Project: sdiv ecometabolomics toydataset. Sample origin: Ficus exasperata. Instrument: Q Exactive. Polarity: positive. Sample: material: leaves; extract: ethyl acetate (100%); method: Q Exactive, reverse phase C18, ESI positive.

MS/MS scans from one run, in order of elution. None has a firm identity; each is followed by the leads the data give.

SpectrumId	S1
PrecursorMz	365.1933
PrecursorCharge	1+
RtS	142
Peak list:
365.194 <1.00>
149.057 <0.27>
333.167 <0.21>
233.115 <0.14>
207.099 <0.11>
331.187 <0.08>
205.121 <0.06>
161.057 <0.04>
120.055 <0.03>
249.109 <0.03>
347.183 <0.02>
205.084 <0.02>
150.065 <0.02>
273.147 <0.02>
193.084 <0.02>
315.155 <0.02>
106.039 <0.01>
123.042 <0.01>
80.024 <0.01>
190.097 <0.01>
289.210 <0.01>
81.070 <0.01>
Likely formula C18H30O6 ([M+Na]+, ion C18H30NaO6+). This scan alone may not settle the call.
Fragment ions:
  m/z 123.042 C5H8NaO2+
  m/z 149.057 C7H10NaO2+
  m/z 161.057 C8H10NaO2+
  m/z 205.084 C10H14NaO3+
  m/z 207.099 C10H16NaO3+
  m/z 233.115 C12H18NaO3+
  m/z 249.109 C12H18NaO4+
  m/z 333.167 C17H26NaO5+ (loss of CH4O)
  m/z 347.183 C18H28NaO5+ (loss of H2O)
  m/z 365.194 precursor

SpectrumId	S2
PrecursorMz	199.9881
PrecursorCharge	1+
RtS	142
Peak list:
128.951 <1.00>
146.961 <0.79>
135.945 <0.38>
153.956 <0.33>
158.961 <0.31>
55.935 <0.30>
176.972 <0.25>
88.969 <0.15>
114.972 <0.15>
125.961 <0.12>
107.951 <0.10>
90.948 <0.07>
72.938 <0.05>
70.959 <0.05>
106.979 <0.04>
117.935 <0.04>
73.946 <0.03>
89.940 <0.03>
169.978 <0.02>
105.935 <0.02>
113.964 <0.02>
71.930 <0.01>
Likely inorganic or metal-containing ion.

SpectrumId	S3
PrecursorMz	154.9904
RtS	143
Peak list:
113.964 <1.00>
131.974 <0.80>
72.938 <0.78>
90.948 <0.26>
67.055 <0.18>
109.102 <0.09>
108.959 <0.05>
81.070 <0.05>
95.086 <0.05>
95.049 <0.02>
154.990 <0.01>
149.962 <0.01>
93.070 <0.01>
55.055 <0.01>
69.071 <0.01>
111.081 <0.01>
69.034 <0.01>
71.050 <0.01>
Likely inorganic or metal-containing ion.

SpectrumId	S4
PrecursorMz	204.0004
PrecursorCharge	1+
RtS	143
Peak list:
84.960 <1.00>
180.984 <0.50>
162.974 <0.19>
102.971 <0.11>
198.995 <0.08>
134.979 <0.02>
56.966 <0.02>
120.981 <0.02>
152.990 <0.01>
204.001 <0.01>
Likely inorganic or metal-containing ion.

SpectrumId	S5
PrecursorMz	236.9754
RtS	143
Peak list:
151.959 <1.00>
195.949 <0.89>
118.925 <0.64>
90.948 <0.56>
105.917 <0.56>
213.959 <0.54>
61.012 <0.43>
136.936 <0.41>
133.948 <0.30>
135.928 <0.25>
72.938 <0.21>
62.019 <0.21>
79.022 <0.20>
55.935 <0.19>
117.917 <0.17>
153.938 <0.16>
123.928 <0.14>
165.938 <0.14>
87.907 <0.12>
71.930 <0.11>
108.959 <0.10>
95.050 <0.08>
Likely inorganic or metal-containing ion.

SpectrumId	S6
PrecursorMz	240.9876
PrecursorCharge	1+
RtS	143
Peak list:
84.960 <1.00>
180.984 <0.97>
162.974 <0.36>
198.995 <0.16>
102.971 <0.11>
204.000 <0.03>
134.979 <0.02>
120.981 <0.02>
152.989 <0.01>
Likely inorganic or metal-containing ion.

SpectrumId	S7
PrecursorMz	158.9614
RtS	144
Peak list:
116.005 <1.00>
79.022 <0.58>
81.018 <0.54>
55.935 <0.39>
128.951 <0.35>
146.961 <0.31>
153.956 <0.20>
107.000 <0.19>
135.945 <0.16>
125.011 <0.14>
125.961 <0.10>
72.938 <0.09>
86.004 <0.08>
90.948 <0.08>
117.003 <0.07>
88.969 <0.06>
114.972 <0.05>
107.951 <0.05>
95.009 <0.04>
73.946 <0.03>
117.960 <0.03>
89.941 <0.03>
Likely inorganic or metal-containing ion.

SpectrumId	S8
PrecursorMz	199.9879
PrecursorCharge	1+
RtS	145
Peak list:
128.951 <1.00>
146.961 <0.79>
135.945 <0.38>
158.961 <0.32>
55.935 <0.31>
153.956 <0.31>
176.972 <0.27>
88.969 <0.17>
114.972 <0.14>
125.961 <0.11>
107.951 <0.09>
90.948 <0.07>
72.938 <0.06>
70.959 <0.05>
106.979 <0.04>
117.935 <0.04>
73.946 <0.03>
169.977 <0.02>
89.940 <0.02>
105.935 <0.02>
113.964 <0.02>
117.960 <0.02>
Likely inorganic or metal-containing ion.
